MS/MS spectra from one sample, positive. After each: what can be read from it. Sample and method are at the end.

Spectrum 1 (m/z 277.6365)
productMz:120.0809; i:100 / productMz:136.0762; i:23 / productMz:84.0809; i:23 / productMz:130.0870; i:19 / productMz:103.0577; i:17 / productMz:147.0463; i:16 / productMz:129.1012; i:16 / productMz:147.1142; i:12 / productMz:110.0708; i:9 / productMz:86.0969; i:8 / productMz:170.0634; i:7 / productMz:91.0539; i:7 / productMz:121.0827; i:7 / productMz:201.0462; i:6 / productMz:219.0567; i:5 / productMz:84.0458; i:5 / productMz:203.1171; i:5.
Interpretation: No formula scored well. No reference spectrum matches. RT = 2.1 min

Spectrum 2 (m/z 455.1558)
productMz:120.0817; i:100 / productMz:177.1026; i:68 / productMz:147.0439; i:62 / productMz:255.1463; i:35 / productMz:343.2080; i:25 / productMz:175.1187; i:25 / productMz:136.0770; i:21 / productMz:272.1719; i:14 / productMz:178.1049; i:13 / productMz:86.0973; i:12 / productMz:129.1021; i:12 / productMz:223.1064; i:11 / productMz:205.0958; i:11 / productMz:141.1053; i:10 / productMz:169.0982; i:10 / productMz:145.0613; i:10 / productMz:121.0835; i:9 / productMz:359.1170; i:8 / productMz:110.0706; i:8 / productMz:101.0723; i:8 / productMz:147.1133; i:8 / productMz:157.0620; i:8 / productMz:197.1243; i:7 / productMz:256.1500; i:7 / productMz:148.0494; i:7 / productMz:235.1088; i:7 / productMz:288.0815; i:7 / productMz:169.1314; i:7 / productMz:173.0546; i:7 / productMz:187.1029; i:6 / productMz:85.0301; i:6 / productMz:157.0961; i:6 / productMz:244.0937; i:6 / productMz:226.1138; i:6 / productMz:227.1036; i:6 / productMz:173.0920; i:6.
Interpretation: Fragments with one fitting formula: 173.0920 C7H13N2O3+, 110.0706 C5H8N3+, 86.0973 C5H12N+. No formula scored well. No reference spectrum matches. RT = 2.4 min

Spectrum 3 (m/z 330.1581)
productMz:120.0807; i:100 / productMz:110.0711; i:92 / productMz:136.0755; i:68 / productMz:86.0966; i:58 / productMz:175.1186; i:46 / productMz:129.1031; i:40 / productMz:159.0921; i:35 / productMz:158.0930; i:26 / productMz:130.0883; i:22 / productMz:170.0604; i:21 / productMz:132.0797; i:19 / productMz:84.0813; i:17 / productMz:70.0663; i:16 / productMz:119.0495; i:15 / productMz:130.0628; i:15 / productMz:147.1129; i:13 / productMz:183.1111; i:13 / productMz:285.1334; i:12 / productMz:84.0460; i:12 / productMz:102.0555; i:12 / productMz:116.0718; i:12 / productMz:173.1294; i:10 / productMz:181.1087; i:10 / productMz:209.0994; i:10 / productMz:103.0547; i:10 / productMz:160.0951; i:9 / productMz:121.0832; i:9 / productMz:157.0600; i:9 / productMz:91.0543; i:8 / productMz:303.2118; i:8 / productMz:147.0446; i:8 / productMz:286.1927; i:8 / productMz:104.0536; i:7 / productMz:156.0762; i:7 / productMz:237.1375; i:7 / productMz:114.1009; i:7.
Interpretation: Fragments with one fitting formula: 159.0921 C10H11N2+, 110.0711 C5H8N3+, 102.0555 C4H8NO2+, 86.0966 C5H12N+, 84.0813 C5H10N+. No formula scored well. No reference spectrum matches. RT = 3.3 min

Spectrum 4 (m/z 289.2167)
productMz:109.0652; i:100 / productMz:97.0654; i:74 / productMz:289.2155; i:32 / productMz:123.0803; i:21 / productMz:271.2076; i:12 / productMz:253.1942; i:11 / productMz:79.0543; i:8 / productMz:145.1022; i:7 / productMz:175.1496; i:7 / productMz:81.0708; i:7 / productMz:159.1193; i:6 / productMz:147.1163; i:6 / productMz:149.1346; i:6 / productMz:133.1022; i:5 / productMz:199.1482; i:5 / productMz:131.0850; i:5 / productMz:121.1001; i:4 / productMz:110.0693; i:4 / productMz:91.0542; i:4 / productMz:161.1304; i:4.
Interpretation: Tentatively Testosterone, CC12CCC(=O)C=C1CCC1C2CCC2(C)C(O)CCC12 (C19H28O2, [M+H]+). Class: Steroids and steroid derivatives. RT = 5.1 min.
Ranked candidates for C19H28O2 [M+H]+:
  0.63 Testosterone, CC12CCC(=O)C=C1CCC1C2CCC2(C)C(O)CCC12
  0.04 CC1CC2C(CCC3=CC(=O)CCC32C)C2CCC(O)C12
  0.33 other

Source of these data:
Organism: Mus musculus
Acquired on: impact
Sample: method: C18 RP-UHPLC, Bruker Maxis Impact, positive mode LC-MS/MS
